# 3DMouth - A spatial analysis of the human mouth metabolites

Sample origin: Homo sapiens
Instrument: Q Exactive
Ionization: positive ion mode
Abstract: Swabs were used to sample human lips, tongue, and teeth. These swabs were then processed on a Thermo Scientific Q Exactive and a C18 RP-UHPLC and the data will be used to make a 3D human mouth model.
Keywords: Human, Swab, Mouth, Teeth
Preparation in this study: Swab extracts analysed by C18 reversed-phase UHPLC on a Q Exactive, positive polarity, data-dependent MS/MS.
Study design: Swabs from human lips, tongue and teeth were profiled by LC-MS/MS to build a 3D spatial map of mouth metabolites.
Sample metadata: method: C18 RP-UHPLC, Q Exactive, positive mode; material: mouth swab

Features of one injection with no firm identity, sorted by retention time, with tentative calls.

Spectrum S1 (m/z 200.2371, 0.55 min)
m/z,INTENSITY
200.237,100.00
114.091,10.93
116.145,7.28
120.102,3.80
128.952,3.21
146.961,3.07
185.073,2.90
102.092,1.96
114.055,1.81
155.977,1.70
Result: Tentative composition C13H30N+.

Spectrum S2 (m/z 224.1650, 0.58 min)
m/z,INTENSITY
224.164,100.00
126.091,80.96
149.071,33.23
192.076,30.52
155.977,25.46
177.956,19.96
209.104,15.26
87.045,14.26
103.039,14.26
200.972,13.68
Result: Tentative composition C13H22NO2+.

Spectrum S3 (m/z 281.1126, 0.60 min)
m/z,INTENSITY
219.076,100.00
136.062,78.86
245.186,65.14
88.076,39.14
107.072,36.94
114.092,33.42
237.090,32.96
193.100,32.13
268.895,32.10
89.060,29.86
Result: Tentative composition C13H17N2O5+.
Fragment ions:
- m/z 88.076 C4H10NO+
- m/z 89.060 C4H9O2+
- m/z 107.072 C4H11O3+
- m/z 114.092 C6H12NO+
- m/z 136.062 C4H10NO4+
- m/z 219.076 C11H11N2O3+ (loss of C2H6O2)

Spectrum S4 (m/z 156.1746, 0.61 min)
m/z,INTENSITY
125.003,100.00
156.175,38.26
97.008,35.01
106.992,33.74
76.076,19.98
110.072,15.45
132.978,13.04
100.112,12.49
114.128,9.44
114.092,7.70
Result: Ion formula C10H22N+; adduct and structure open. Much of the strong signal is not assigned to this ion.

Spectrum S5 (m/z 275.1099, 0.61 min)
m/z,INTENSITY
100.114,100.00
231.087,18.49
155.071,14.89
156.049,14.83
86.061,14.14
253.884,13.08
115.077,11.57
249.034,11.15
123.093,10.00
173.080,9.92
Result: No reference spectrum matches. Formula: undetermined. By mass alone: 123.093 C7H11N2+, 115.077 C6H11O2+, 100.114 C6H14N+, 86.061 C4H8NO+.

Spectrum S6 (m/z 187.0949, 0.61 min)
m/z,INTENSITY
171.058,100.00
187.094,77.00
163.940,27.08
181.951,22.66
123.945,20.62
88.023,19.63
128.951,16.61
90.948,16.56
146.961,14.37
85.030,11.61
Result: Likely inorganic or metal-containing ion. A better scan would help confirm this.

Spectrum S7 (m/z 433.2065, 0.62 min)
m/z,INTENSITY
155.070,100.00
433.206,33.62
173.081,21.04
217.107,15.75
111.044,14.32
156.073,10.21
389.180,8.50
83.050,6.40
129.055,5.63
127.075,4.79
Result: Tentatively 1,4,7,14,17,20-hexaoxacyclohexacosane-8,13,21,26-tetrone, O=C1CCCCC(=O)OCCOCCOC(=O)CCCCC(=O)OCCOCCO1 (C20H32O10, [M+H]+). Class: Carboxylic acids and derivatives.
Fragment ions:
- m/z 83.050 C5H7O+
- m/z 111.044 C6H7O2+
- m/z 127.075 C7H11O2+
- m/z 129.055 C6H9O3+
- m/z 173.081 C8H13O4+
- m/z 217.107 C10H17O5+
- m/z 389.180 C18H29O9+ (loss of C2H4O)
- m/z 433.206 C20H33O10+ (precursor)
Possible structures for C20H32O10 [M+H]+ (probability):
- 1,4,7,14,17,20-hexaoxacyclohexacosane-8,13,21,26-tetrone, O=C1CCCCC(=O)OCCOCCOC(=O)CCCCC(=O)OCCOCCO1 (0.67)
- none of these (0.33)

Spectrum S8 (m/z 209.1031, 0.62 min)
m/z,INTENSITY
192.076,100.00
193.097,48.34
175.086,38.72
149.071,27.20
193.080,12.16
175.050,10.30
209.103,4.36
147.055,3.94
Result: Ion C9H13N4O2+, likely [M+H]+ of C9H12N4O2; structure open.
Fragment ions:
- m/z 149.071 C8H9N2O+ (loss of CH4N2O)
- m/z 192.076 C9H10N3O2+ (loss of NH3)
- m/z 209.103 C9H13N4O2+ (precursor)
Possible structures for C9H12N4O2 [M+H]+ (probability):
- [3-(carbamoylamino)-4-methylphenyl]urea, Cc1ccc(NC(N)=O)cc1NC(N)=O (0.41)
- [3-(carbamoylamino)-2-methylphenyl]urea, Cc1c(NC(N)=O)cccc1NC(N)=O (0.03)
- none of these (0.56)

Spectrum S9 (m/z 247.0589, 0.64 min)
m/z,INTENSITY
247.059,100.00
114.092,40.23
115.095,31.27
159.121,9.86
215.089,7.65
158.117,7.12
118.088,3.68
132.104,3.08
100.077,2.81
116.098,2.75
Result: Tentative composition C9H12KN4O2+. Another ion of the same compound would help confirm this.

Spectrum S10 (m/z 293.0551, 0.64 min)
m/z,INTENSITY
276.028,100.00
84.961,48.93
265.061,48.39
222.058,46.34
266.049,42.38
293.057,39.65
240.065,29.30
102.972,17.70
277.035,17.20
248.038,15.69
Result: Probably not a sample metabolite as such: iron adduct ion, FeC10H18N2O3Na+.

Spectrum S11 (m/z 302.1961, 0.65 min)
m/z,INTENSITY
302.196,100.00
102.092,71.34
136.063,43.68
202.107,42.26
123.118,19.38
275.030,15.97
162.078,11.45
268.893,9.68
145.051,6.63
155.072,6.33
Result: Ion C15H28NO5+, likely [M+H]+ of C15H27NO5; structure open. A better scan would help confirm this.
Fragment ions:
- m/z 102.092 C5H12NO+
- m/z 123.118 C9H15+
- m/z 145.051 C6H9O4+
- m/z 202.107 C9H16NO4+
- m/z 302.196 C15H28NO5+ (precursor)
Possible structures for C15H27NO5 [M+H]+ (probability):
- CC1(C)CC(O)CC(C)(C)N1CCOC(=O)CCC(=O)O (0.42)
- none of these (0.58)

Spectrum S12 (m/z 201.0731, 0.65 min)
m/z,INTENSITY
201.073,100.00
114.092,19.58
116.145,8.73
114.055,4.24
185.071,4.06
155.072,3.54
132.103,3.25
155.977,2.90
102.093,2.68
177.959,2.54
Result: Tentative composition C7H14NaO5+. This spectrum alone may not be enough to confirm it.

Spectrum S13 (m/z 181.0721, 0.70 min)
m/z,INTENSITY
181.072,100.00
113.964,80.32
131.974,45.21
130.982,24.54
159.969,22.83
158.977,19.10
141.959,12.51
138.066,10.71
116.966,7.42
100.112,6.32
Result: Ion C7H9N4O2+, likely [M+H]+ of C7H8N4O2; structure open. Much of the strong signal is not assigned to this ion.

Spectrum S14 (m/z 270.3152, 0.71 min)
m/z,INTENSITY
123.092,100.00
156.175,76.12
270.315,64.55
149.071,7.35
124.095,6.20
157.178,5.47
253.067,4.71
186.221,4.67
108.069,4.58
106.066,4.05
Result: Tentative composition C18H40N+.

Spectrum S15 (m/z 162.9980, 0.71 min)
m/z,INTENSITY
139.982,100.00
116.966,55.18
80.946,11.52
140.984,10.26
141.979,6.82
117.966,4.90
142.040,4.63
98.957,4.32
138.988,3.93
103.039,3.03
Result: Likely inorganic or metal-containing ion.

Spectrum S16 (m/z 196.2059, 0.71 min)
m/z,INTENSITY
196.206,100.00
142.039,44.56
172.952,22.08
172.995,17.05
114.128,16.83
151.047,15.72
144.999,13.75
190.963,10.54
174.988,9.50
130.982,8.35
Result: Tentative composition C13H26N+. Much of the strong signal is not assigned to this ion.

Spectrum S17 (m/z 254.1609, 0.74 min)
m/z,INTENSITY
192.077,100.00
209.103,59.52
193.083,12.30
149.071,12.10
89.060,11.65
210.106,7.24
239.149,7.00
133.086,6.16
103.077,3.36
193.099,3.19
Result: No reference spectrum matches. Formula: undetermined. Precursor loses C2H7N to 209.103. By mass alone: 89.060 C4H9O2+.

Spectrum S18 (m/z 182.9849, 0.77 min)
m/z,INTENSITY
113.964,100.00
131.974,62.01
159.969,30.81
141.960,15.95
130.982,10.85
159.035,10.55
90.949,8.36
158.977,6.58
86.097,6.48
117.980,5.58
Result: Likely inorganic or metal-containing ion.

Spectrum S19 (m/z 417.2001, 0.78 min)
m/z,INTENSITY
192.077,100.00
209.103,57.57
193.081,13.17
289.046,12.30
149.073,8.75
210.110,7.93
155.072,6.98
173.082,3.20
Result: Tentative composition C18H25N8O4+. Another ion of the same compound would help confirm this.
Fragment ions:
- m/z 149.073 C8H9N2O+
- m/z 192.077 C9H10N3O2+
- m/z 209.103 C9H13N4O2+
- m/z 210.110 C7H12N7O+
- m/z 289.046 C9H5N8O4+

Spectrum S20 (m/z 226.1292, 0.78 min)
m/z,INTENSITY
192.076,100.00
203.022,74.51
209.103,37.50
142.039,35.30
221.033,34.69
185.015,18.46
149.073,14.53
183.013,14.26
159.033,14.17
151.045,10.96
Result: Tentative composition C9H16N5O2+. Much of the strong signal is not assigned to this ion.

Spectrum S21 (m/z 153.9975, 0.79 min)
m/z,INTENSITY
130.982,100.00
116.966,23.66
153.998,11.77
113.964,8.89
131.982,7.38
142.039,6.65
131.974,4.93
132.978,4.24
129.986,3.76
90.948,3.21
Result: Likely inorganic or metal-containing ion.

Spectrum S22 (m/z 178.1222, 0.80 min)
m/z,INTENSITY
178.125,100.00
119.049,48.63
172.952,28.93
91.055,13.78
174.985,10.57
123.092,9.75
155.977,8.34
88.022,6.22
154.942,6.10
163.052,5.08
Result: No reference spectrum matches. Formula: undetermined. Precursor loses C3H9N to 119.049. By mass alone: 91.055 C7H7+. Possible markers: 91.055 (benzyl or tropylium).

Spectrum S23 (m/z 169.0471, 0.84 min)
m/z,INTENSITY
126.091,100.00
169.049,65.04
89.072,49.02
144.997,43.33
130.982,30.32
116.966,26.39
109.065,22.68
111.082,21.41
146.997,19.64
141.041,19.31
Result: Tentative composition C6H10NaO4+. A better scan would help confirm this. Much of the strong signal is not assigned to this ion.

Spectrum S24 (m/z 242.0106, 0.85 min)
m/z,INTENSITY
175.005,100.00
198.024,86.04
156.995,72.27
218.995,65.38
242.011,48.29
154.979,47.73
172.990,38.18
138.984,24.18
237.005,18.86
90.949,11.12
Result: Probably not a sample metabolite as such: iron adduct ion, FeC8H12NO4+.

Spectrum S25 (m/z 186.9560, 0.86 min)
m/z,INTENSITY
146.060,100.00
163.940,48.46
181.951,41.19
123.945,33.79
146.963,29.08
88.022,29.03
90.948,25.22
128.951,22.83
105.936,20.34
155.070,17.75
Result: Likely inorganic or metal-containing ion.

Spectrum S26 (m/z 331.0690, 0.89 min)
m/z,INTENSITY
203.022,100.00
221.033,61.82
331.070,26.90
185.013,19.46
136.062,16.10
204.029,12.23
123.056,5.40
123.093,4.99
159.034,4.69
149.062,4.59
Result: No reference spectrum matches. Candidate ion formulas, none certain: C12H16N2O7P+ (score 0.28, explains 81%); C11H15N4O6S+ (score 0.09, explains 86%). Precursor loses C6H10O4 to 185.013.

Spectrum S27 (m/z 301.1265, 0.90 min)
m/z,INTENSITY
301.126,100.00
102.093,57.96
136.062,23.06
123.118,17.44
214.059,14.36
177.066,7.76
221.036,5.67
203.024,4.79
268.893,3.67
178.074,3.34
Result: Ion C13H18N4NaO3+, likely [M+Na]+ of C13H18N4O3; structure open. Another ion of the same compound would help confirm this.
Fragment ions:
- m/z 102.093 C5H12NO+
- m/z 123.118 C9H15+
- m/z 214.059 C9H9N3NaO2+ (loss of C4H9NO)
- m/z 301.126 C13H18N4NaO3+ (precursor)

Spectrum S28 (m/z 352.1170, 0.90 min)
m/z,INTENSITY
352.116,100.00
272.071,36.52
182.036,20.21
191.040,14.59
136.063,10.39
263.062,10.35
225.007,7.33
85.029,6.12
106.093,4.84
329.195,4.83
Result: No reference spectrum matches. Candidate ion formulas, none certain: C12H22N3O7S+ (score 0.09, explains 86%). By mass alone: 85.029 C4H5O2+.

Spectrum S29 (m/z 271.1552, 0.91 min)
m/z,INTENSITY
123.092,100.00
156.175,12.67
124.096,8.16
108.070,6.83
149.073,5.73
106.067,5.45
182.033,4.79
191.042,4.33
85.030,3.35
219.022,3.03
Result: Tentative composition C15H19N4O+.
Fragment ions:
- m/z 106.067 C7H8N+
- m/z 123.092 C7H11N2+
Possible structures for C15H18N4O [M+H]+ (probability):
- 1,3-bis(5-amino-2-methylphenyl)urea, Cc1ccc(N)cc1NC(=O)Nc1cc(N)ccc1C (0.16)
- 1,3-bis(3-amino-4-methylphenyl)urea, Cc1ccc(NC(=O)Nc2ccc(C)c(N)c2)cc1N (0.06)
- none of these (0.78)

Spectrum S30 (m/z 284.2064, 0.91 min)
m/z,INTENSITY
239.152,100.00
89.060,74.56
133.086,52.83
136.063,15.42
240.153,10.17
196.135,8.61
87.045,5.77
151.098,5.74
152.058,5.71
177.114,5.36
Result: Ion C12H30NO6+, likely [M+NH4]+ of C12H26O6; structure open. Class: Organooxygen compounds. A better scan would help confirm this.
Fragment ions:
- m/z 87.045 C4H7O2+
- m/z 89.060 C4H9O2+
- m/z 151.098 C6H15O4+
- m/z 196.135 C11H18NO2+ (loss of CH12O4)
